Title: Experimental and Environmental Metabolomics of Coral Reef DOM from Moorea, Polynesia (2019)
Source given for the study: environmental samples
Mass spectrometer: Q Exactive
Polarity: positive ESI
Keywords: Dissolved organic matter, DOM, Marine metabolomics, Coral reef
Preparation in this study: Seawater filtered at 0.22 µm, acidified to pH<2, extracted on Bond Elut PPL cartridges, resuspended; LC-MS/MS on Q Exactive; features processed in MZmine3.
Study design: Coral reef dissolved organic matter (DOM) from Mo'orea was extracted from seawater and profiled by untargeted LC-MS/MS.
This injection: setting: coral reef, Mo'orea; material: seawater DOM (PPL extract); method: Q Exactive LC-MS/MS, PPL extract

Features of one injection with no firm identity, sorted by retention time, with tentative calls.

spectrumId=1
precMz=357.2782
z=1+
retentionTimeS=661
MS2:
[357.278,328] C24H37O2+ precursor | [339.231,347] | [195.138,999] C12H19O2+ | [187.111,307] C13H15O+ |
[139.076,558] C8H11O2+ | [135.117,393] C10H15+ | [133.101,550] | [123.117,577] C9H15+ |
[121.101,629] | [109.101,797] C8H13+ | [109.065,373] C7H9O+ | [107.085,501] C8H11+ |
[105.070,399] C8H9+ | [105.033,347] C7H5O+ | [95.086,804] C7H11+ | [93.070,626] C7H9+ |
[85.065,323] C5H9O+ | [81.070,928] C6H9+
Annotation: Tentative composition C24H37O2+. Estimated probability 0.69.

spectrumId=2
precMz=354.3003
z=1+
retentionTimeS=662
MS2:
[172.133,999] C9H18NO2+ | [154.123,42] C9H16NO+ | [140.107,427] C8H14NO+ | [97.101,94] C7H13+ |
[95.086,203] C7H11+ | [81.070,51] C6H9+
Annotation: Ion C21H40NO3+, likely [M+H]+ of C21H39NO3; structure open. Estimated probability 0.89.

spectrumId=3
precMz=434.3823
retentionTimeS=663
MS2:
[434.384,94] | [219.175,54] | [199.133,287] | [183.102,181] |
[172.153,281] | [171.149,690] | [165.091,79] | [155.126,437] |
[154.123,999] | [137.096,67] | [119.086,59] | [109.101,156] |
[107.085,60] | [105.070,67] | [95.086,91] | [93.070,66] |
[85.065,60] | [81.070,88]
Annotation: Composition C27H49N2O2+; not identified further. What was isolated is the M+1 isotope of that ion. Estimated probability 0.93.

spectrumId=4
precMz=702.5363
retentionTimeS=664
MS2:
[503.306,75] C22H47O12+ | [177.112,165] C8H17O4+ | [133.086,639] | [89.060,999] C4H9O2+ |
[87.044,102] C4H7O2+
Annotation: Tentative composition C35H76NO12+. Estimated probability 0.58.
Possible structures for C35H72O12 [M+NH4]+ (probability): CCCCCCCCCCCCCOCCOCCOCCOCCOCCOCCOCCOCCOCCOCCOCCO 0.41 | something else 0.59

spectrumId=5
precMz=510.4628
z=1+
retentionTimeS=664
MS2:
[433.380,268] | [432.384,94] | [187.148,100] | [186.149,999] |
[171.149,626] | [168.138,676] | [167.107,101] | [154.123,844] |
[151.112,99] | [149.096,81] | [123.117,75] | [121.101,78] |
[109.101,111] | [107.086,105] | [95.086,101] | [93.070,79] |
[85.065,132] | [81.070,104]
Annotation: Ranked ion formulas (unconfirmed): C30H60N3O3+ (score 0.63, explains 100%). If right, neutral C30H59N3O3, [M+H]+. Under C30H60N3O3+: assigned ions: 433.380 C27H49N2O2+, 432.384 C28H50NO2+, 187.148 C14H19+, 186.149 C10H20NO2+, 171.149 C9H19N2O+, 168.138 C10H18NO+, 167.107 C10H15O2+, 154.123 C9H16NO+, 151.112 C10H15O+, 123.117 C9H15+, 109.101 C8H13+, 107.086 C8H11+, 95.086 C7H11+, 93.070 C7H9+, 85.065 C5H9O+, 81.070 C6H9+.

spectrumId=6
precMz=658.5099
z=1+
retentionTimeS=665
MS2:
[459.280,157] C20H43O11+ | [177.112,186] C8H17O4+ | [133.086,763] | [89.060,999] C4H9O2+ |
[87.044,75] C4H7O2+
Annotation: Ion C33H72NO11+, likely [M+NH4]+ of C33H68O11; structure open. Likely class: Organooxygen compounds. Estimated probability 0.78.
Possible structures for C33H68O11 [M+NH4]+ (probability): C13-Alcohol-10-ethoxylate, CCCCCCCCCCCCCOCCOCCOCCOCCOCCOCCOCCOCCOCCOCCO 0.23 | CCCCCCCCCCCC(C)OCCOCCOCCOCCOCCOCCOCCOCCOCCOCCO 0.20 | CC(C)CCCCCCCCCCOCCOCCOCCOCCOCCOCCOCCOCCOCCOCCO 0.05 | something else 0.52

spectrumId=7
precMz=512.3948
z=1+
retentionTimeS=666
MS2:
[327.201,147] | [229.180,999] C13H25O3+ | [167.107,235] C10H15O2+ | [151.112,164] C10H15O+ |
[149.096,289] | [133.101,177] | [133.086,488] | [131.086,172] C10H11+ |
[121.101,400] | [109.101,179] C8H13+ | [107.086,347] C8H11+ | [105.070,159] C8H9+ |
[95.086,249] C7H11+ | [95.049,173] C6H7O+ | [93.070,241] C7H9+ | [89.060,754] |
[85.065,227] C5H9O+ | [81.070,171] C6H9+
Annotation: Ion C29H54NO6+, likely [M+NH4]+ of C29H50O6; structure open. Estimated probability 0.83.

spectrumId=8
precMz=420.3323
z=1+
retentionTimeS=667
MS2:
[402.337,146] | [384.327,120] | [199.133,300] C11H19O3+ | [183.138,44] C11H19O2+ |
[158.118,873] C8H16NO2+ | [142.123,167] | [140.107,999] | [123.080,68] |
[121.101,42] | [109.101,52] C8H13+ | [97.101,139] C7H13+ | [95.086,308] C7H11+ |
[93.070,44] C7H9+ | [81.070,93] C6H9+
Annotation: Tentative composition C22H46NO6+. Estimated probability 0.64.

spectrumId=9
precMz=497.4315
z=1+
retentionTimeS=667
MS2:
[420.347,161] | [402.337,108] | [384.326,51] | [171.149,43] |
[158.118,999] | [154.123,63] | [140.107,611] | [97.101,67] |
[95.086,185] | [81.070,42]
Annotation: Ranked ion formulas (unconfirmed): C29H57N2O4+ (score 0.82, explains 97%). Under C29H57N2O4+: peaks explained: 420.347 C26H46NO3+, 402.337 C26H44NO2+, 384.326 C26H42NO+, 171.149 C9H19N2O+, 158.118 C8H16NO2+, 154.123 C9H16NO+, 140.107 C8H14NO+, 97.101 C7H13+, 95.086 C7H11+, 81.070 C6H9+.

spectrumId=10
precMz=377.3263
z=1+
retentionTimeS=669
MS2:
[195.123,480] C8H19O5+ | [177.112,66] | [151.097,84] C6H15O4+ | [133.086,469] |
[107.070,72] C4H11O3+ | [89.060,999] | [85.101,172] C6H13+
Annotation: [M+H]+ of C21H44O5; a weak lead is 2-[2-[2-(2-tridecoxyethoxy)ethoxy]ethoxy]ethanol, CCCCCCCCCCCCCOCCOCCOCCOCCO or something close to it. Likely class: Organooxygen compounds. Estimated probability 0.61.
Possible structures for C21H44O5 [M+H]+ (probability): 2-[2-[2-(2-tridecoxyethoxy)ethoxy]ethoxy]ethanol, CCCCCCCCCCCCCOCCOCCOCCOCCO 0.61 | something else 0.39

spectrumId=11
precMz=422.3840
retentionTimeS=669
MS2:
[422.383,126] C23H52NO5+ precursor | [309.243,671] | [294.243,304] | [277.216,999] |
[259.205,152] | [255.232,272] | [195.123,984] C8H19O5+ | [158.118,541] C8H16NO2+ |
[140.107,787] | [133.086,292] | [127.112,709] C8H15O+ | [109.101,123] C8H13+ |
[107.085,167] C8H11+ | [97.101,167] C7H13+ | [95.086,390] C7H11+ | [93.070,141] C7H9+ |
[89.060,544] | [81.070,205] C6H9+
Annotation: Tentative composition C23H52NO5+. Estimated probability 0.64.

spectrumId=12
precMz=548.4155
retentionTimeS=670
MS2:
[229.180,333] C13H25O3+ | [175.133,175] C9H19O3+ | [167.107,143] C10H15O2+ | [151.112,145] C10H15O+ |
[149.096,175] | [131.086,161] C10H11+ | [121.101,153] | [117.091,421] C6H13O2+ |
[115.075,999] C6H11O2+ | [109.101,131] C8H13+ | [109.065,181] C7H9O+ | [107.086,208] C8H11+ |
[101.060,272] C5H9O2+ | [97.065,291] C6H9O+ | [95.086,152] C7H11+ | [93.070,178] C7H9+ |
[85.065,231] C5H9O+ | [81.070,164] C6H9+
Annotation: Tentative composition C27H59NNaO8+. This ion alone may not settle the call. Estimated probability 0.64.

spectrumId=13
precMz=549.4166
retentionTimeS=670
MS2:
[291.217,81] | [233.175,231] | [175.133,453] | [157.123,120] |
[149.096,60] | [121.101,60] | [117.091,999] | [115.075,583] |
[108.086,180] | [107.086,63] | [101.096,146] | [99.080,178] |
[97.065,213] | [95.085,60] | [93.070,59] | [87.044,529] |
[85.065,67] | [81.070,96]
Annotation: Small ions: 157.123 C9H17O2+, 117.091 C6H13O2+, 115.075 C6H11O2+, 107.086 C8H11+, 101.096 C6H13O+, 99.080 C6H11O+, 97.065 C6H9O+, 95.085 C7H11+, 93.070 C7H9+, 87.044 C4H7O2+, 85.065 C5H9O+, 81.070 C6H9+. Ranked ion formulas (unconfirmed): C33H57O6+ (score 0.37, explains 95%).

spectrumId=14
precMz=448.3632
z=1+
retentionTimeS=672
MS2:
[199.133,114] C11H19O3+ | [169.122,88] C10H17O2+ | [166.122,57] C10H16NO+ | [151.112,191] C10H15O+ |
[149.096,55] | [133.101,115] | [123.117,999] C9H15+ | [109.101,85] C8H13+ |
[107.086,735] C8H11+ | [95.085,69] C7H11+ | [93.070,93] C7H9+ | [85.065,90] C5H9O+ |
[81.070,109] C6H9+
Annotation: Ion C24H50NO6+, likely [M+NH4]+ of C24H46O6; structure open. This scan alone may not settle the call. Estimated probability 0.92.

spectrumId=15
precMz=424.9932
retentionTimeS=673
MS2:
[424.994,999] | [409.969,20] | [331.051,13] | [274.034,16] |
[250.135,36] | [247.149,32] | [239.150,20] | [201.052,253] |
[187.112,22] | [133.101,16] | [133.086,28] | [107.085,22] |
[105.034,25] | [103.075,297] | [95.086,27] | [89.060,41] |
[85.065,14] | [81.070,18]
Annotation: Small ions: 107.085 C8H11+, 103.075 C5H11O2+, 95.086 C7H11+, 89.060 C4H9O2+, 81.070 C6H9+.

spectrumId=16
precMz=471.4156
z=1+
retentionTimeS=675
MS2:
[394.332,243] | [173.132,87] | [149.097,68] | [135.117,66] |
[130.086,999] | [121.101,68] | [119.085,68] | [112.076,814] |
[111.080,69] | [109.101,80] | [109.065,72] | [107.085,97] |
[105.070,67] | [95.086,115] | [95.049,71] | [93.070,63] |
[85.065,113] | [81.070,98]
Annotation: Ranked ion formulas (unconfirmed): C27H55N2O4+ (score 0.77, explains 93%). Under C27H55N2O4+: fragment formulas: 394.332 C24H44NO3+, 173.132 C13H17+, 135.117 C10H15+, 130.086 C6H12NO2+, 119.085 C9H11+, 112.076 C6H10NO+, 111.080 C7H11O+, 109.101 C8H13+, 109.065 C7H9O+, 107.085 C8H11+, 105.070 C8H9+, 95.086 C7H11+, 95.049 C6H7O+, 93.070 C7H9+, 85.065 C5H9O+, 81.070 C6H9+.

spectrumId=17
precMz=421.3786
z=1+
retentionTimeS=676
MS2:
[157.134,999] C8H17N2O+ | [140.107,976] C8H14NO+ | [97.101,94] C7H13+ | [95.086,202] C7H11+
Annotation: Tentative composition C26H49N2O2+. Estimated probability 0.69.

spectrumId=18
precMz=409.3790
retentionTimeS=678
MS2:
[257.211,55] | [171.149,267] C9H19N2O+ | [154.123,416] C9H16NO+ | [145.106,229] |
[144.102,661] C7H14NO2+ | [127.095,387] | [126.091,999] C7H12NO+ | [109.101,71] C8H13+ |
[99.100,67] | [98.097,196] C6H12N+ | [95.086,42] C7H11+ | [84.089,43] |
[83.086,172] C6H11+ | [82.073,43] | [82.065,63] C5H8N+ | [81.070,153] C6H9+
Annotation: Ion C25H49N2O2+, likely [M+H]+ of C25H48N2O2; structure open. This scan alone may not settle the call. Estimated probability 0.88.

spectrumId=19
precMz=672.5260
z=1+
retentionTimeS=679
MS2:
[459.281,139] C20H43O11+ | [177.112,211] C8H17O4+ | [167.107,49] C10H15O2+ | [163.075,46] C10H11O2+ |
[133.086,669] | [121.101,49] | [89.060,999] C4H9O2+ | [87.044,66] C4H7O2+ |
[85.065,93] C5H9O+
Annotation: Ion C34H74NO11+, likely [M+NH4]+ of C34H70O11; structure open. Likely class: Organooxygen compounds. Estimated probability 0.89.
Possible structures for C34H70O11 [M+NH4]+ (probability): CCCCCCCCCCCCCCOCCOCCOCCOCCOCCOCCOCCOCCOCCOCCO 0.28 | CCCCCCCCCCCCC(C)OCCOCCOCCOCCOCCOCCOCCOCCOCCOCCO (in silico) 0.05 | something else 0.67

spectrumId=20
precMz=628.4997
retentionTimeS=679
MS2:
[415.254,160] C18H39O10+ | [177.112,151] C8H17O4+ | [133.086,670] | [89.060,999] C4H9O2+ |
[87.044,53] C4H7O2+
Annotation: [M+NH4]+ of C32H66O10; a weak lead is CCCCCCCCCCCCCCOCCOCCOCCOCCOCCOCCOCCOCCOCCO or something close to it. Likely class: Organooxygen compounds. Estimated probability 0.64.
Possible structures for C32H66O10 [M+NH4]+ (probability): CCCCCCCCCCCCCCOCCOCCOCCOCCOCCOCCOCCOCCOCCO 0.64 | something else 0.36

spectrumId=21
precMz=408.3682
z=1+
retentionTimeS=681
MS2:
[195.123,999] C8H19O5+ | [177.112,77] | [151.097,83] C6H15O4+ | [144.102,109] |
[133.086,432] | [126.091,146] | [107.070,63] C4H11O3+ | [89.060,761]
Annotation: [M+NH4]+ of C22H46O5; a weak lead is 2-[2-[2-(2-tetradecoxyethoxy)ethoxy]ethoxy]ethanol, CCCCCCCCCCCCCCOCCOCCOCCOCCO or something close to it. Likely class: Organooxygen compounds. Estimated probability 0.63.
Possible structures for C22H46O5 [M+NH4]+ (probability): 2-[2-[2-(2-tetradecoxyethoxy)ethoxy]ethoxy]ethanol, CCCCCCCCCCCCCCOCCOCCOCCOCCO 0.63 | something else 0.37

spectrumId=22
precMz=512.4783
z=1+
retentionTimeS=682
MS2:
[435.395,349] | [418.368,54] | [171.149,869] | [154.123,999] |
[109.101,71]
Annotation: Small ions: 171.149 C9H19N2O+, 154.123 C9H16NO+, 109.101 C8H13+. Ranked ion formulas (unconfirmed): C30H62N3O3+ (score 0.45, explains 89%).

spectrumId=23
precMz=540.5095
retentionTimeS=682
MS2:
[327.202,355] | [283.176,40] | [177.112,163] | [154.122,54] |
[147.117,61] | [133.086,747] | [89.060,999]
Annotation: Small ions: 154.122 C9H16NO+, 147.117 C11H15+, 89.060 C4H9O2+.

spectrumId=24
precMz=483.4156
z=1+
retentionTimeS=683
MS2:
[430.369,146] C28H48NO2+ loss of 2 H2O + NH3 | [406.330,87] | [308.294,171] C20H38NO+ | [282.279,165] C18H36NO+ |
[167.107,387] C10H15O2+ | [166.123,717] C10H16NO+ | [149.096,566] | [148.112,192] C10H14N+ |
[142.086,999] C7H12NO2+ | [131.085,133] C10H11+ | [125.060,119] C7H9O2+ | [124.076,78] C7H10NO+ |
[121.101,118] | [107.085,125] C8H11+ | [99.044,315] C5H7O2+ | [96.081,159] C6H10N+ |
[89.060,97] | [85.065,288] C5H9O+
Annotation: Ion C28H55N2O4+, likely [M+NH4]+ of C28H51NO4; structure open. Estimated probability 0.77.

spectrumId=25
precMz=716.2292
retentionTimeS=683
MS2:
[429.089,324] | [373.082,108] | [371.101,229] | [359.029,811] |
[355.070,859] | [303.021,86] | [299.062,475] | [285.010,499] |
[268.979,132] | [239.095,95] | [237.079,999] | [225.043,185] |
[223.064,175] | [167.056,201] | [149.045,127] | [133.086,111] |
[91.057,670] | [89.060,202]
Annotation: Likely siloxane background ion. Estimated probability 0.95.
